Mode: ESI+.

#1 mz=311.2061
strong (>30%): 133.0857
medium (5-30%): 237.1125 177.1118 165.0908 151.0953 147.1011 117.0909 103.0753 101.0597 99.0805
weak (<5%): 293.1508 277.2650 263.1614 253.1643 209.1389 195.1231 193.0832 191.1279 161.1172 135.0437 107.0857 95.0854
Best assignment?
Likely formula C14H30O7 ([M+H]+, ion C14H31O7+). Class: Organooxygen compounds. (p = 0.87). RT = 4.5 min.
Ranked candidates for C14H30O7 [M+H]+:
  COCCOCCOCCOCCOCCOCCOC 0.24
  OCCCOCCOCCOCCOCCOCCCO 0.06
  CC(O)COC(C)COCCOCCOCCOCCO (in silico) 0.03
  CC(O)COCCOCCOCCOCCOCC(C)O (in silico) 0.03
  other 0.64
Annotated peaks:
  209.1389 = C9H21O5+
  195.1231 = C8H19O5+
  177.1118 = C8H17O4+
  165.0908 = C10H13O2+
  147.1011 = C7H15O3+
  133.0857 = C6H13O3+
  117.0909 = C6H13O2+
  103.0753 = C5H11O2+
  101.0597 = C5H9O2+
  99.0805 = C6H11O+
  95.0854 = C7H11+

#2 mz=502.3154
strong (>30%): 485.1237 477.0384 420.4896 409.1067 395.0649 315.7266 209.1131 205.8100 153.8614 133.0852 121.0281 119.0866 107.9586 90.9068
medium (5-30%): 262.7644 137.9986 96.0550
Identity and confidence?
Ion formula probably C29H44NO6+. This scan alone may not settle the call. Much of the strong signal is not assigned to this ion. RT = 4.5 min

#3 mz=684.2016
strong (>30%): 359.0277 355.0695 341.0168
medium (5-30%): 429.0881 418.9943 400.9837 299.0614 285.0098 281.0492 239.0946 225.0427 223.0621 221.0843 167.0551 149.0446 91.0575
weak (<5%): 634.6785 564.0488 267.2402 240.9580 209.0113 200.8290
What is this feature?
Reads as siloxane background ion. (p = 0.95). RT = 4.6 min

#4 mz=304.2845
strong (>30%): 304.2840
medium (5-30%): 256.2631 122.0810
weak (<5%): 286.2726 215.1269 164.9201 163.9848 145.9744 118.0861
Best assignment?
Tentatively N,N-bis(2-hydroxyethyl)tridecan-1-amine oxide, CCCCCCCCCCCCC[N+]([O-])(CCO)CCO or a related isomer (C17H37NO3, [M+H]+). Class: Organonitrogen compounds. (p = 0.52). RT = 4.8 min.
Ranked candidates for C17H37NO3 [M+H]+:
  N,N-bis(2-hydroxyethyl)tridecan-1-amine oxide, CCCCCCCCCCCCC[N+]([O-])(CCO)CCO 0.38
  other 0.62
Annotated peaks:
  304.2840 = C17H38NO3+ precursor
  286.2726 = C17H36NO2+
  256.2631 = C16H34NO+
  122.0810 = C4H12NO3+
  118.0861 = C5H12NO2+

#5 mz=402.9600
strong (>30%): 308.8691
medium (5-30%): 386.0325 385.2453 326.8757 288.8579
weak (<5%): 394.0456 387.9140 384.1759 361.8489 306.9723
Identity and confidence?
Reads as inorganic or metal-containing ion. This scan alone may not settle the call. (p = 0.77). RT = 5.2 min

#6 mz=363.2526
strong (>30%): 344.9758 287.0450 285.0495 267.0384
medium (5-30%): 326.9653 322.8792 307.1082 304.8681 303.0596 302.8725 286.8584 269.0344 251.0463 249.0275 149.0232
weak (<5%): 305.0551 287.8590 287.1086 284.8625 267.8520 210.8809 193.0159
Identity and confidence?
Ion formula probably C22H35O4+. This scan alone may not settle the call. Much of the strong signal is not assigned to this ion. RT = 5.2 min

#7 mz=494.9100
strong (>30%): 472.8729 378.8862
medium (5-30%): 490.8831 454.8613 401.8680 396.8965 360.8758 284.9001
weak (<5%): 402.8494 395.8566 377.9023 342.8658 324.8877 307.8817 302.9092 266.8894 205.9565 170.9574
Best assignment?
Reads as inorganic or metal-containing ion. (p = 0.80). RT = 5.2 min

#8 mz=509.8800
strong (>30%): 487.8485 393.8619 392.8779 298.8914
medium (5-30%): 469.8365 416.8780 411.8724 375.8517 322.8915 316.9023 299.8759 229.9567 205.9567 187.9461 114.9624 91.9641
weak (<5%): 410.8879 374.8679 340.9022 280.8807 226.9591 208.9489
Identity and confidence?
Reads as inorganic or metal-containing ion. (p = 0.80). RT = 5.3 min

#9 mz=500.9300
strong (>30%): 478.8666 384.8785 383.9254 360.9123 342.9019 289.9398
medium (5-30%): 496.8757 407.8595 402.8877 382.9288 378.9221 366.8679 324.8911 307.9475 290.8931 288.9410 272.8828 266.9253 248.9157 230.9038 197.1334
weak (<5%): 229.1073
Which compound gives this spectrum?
Reads as inorganic or metal-containing ion. (p = 0.80). RT = 5.3 min

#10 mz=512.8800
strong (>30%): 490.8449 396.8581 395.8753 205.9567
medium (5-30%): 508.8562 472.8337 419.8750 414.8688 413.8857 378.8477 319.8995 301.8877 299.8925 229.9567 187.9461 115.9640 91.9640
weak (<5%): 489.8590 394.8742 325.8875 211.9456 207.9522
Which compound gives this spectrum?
Reads as inorganic or metal-containing ion. (p = 0.80). RT = 5.4 min

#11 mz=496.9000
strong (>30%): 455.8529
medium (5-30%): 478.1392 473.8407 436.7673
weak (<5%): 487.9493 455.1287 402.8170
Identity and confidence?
Reads as inorganic or metal-containing ion. This scan alone may not settle the call. (p = 0.75). RT = 5.5 min

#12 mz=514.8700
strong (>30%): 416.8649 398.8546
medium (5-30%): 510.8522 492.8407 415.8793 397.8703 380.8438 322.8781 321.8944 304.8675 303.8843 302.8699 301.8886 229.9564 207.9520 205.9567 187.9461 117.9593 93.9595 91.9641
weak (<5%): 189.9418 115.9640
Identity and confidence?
Reads as inorganic or metal-containing ion. (p = 0.80). RT = 5.5 min

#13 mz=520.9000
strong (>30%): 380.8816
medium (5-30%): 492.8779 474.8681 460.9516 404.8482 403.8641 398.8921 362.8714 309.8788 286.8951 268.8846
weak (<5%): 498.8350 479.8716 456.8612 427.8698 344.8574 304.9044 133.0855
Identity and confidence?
Reads as inorganic or metal-containing ion. (p = 0.80). RT = 5.6 min

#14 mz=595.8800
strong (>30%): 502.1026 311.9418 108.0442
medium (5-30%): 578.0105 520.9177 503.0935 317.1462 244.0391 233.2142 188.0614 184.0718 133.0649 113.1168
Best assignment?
Reads as inorganic or metal-containing ion. This scan alone may not settle the call. (p = 0.78). RT = 5.7 min

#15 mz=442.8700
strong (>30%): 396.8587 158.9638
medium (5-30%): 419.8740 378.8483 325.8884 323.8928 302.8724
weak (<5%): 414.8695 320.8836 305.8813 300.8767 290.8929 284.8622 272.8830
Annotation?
Reads as inorganic or metal-containing ion. (p = 0.80). RT = 5.7 min

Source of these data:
Organism: Homo sapiens
MS platform: LTQ Orbitrap Velos
Preparation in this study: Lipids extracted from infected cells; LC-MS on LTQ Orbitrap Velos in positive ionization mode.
Time: 72 h post-infection
Material: cells
Strain: 2B4
Treatment: mock infection
Method: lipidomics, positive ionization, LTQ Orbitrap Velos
Dose: MOI 5
Study: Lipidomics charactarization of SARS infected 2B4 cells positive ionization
